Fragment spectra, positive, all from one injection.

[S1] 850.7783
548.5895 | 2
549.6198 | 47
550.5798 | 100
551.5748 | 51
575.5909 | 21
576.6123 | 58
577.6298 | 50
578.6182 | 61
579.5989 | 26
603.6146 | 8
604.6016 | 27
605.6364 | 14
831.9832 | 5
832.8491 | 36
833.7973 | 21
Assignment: Best ion formula, uncertain: C53H102NO6+. What was isolated is the M+2 isotope of that ion. Eluted at 1666 s.

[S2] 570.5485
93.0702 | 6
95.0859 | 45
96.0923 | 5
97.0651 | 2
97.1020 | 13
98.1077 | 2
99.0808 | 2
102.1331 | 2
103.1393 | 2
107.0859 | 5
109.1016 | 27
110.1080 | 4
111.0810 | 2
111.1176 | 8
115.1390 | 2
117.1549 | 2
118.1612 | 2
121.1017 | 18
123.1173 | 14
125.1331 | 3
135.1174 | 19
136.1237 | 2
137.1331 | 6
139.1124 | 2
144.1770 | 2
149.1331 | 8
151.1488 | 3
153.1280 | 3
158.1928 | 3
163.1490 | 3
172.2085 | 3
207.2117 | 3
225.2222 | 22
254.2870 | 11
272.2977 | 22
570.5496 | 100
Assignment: By mass alone: 135.1174 C10H15+, 109.1016 C8H13+, 95.0859 C7H11+. Eluted at 1667 s.

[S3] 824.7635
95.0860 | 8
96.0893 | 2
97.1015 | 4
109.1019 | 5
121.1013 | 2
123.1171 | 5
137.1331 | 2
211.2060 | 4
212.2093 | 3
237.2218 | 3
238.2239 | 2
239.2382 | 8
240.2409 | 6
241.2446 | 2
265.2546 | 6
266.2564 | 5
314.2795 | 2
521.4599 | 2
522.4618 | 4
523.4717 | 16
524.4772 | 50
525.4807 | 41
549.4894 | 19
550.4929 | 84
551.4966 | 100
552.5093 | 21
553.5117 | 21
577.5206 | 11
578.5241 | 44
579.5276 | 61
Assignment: Best ion formula, uncertain: C51H100NO6+. What was isolated is the M+2 isotope of that ion. Eluted at 1668 s.

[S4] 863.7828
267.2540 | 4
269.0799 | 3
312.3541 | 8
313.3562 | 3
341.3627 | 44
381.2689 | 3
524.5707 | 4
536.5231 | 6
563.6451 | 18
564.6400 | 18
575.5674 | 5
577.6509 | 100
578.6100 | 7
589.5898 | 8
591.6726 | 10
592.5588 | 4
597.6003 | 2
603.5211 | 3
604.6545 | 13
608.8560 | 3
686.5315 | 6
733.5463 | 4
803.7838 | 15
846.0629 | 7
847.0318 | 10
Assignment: Best ion formula, uncertain: C53H103N2O6+. Another ion of the same compound would help confirm this. Eluted at 1668 s.

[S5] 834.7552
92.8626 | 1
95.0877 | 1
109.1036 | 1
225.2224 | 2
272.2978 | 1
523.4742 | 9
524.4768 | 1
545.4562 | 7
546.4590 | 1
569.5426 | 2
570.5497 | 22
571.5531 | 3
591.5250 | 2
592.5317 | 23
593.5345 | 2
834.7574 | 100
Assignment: Best ion formula, uncertain: C52H100NO6+. This scan alone may not settle the call. Confidence 0.73. Eluted at 1669 s.

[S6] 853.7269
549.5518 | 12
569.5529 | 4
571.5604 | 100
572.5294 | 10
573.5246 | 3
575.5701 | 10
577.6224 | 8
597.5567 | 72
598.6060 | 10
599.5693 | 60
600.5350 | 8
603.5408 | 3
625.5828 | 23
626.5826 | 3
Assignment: Ion formula C53H98NaO6+; adduct and structure open. This scan alone may not settle the call. Eluted at 1670 s.

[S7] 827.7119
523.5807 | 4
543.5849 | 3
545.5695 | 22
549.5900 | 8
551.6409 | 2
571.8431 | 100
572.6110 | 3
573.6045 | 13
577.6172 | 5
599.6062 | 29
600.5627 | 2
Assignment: Ion formula C51H96NaO6+; adduct and structure open. This scan alone may not settle the call. Much of the strong signal is not assigned to this ion. Eluted at 1670 s.

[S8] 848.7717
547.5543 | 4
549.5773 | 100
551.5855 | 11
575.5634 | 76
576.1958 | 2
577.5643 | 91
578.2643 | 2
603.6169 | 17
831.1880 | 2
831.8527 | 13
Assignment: Best ion formula, uncertain: C53H102NO6+. This scan alone may not settle the call. Eluted at 1671 s.

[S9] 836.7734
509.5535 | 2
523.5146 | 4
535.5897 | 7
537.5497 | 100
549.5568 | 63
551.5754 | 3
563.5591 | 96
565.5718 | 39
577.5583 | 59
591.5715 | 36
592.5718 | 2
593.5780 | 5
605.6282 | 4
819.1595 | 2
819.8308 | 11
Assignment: Ion formula C52H102NO6+; adduct and structure open. This scan alone may not settle the call. Eluted at 1677 s.

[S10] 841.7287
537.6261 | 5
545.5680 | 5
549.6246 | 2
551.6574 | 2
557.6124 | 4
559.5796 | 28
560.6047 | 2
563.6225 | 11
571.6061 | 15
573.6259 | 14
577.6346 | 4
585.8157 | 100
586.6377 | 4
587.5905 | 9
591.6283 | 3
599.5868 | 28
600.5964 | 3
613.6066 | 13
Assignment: Ion formula C52H98NaO6+; adduct and structure open. This scan alone may not settle the call. Eluted at 1680 s.

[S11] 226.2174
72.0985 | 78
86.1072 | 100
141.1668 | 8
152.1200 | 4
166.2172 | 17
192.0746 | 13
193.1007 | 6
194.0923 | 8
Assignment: Best ion formula, uncertain: C14H28NO+. This scan alone may not settle the call. Much of the strong signal is not assigned to this ion. Eluted at 1686 s.

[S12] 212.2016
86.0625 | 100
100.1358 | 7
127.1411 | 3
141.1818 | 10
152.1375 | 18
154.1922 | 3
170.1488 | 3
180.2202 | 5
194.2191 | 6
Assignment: Best ion formula, uncertain: C13H26NO+. Much of the strong signal is not assigned to this ion. Eluted at 1688 s.

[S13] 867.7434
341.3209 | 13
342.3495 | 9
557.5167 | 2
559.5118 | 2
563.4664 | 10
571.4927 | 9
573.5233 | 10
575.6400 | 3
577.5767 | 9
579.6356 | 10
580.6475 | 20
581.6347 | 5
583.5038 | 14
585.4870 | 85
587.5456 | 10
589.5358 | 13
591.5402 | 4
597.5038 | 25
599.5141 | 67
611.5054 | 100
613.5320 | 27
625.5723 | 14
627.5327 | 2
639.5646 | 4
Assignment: Best ion formula, uncertain: C54H100NaO6+. Eluted at 1688 s.

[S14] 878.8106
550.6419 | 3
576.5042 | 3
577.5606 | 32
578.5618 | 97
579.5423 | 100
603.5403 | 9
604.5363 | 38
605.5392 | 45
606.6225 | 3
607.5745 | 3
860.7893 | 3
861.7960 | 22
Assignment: Best ion formula, uncertain: C55H106NO6+. What was isolated is the M+2 isotope of that ion. Eluted at 1693 s.

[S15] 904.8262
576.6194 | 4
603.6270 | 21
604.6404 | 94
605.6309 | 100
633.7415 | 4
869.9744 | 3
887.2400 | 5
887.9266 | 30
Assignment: Ion formula C57H108NO6+; adduct and structure open. What was isolated is the M+2 isotope of that ion. Eluted at 1693 s.

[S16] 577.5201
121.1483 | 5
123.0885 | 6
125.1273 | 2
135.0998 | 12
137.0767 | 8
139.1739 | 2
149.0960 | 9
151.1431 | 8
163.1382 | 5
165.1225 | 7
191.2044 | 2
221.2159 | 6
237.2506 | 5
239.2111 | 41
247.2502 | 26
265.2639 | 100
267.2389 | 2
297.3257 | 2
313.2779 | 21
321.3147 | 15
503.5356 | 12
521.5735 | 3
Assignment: Ion formula C37H69O4+; adduct and structure open. This scan alone may not settle the call. Much of the strong signal is not assigned to this ion. Eluted at 1696 s.

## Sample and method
Source: Homo sapiens
MS platform: LTQ Orbitrap Velos
Strain: HEK293T
Treatment: viral protein NSP10 plasmid
Time: 48 h
Material: cells
Data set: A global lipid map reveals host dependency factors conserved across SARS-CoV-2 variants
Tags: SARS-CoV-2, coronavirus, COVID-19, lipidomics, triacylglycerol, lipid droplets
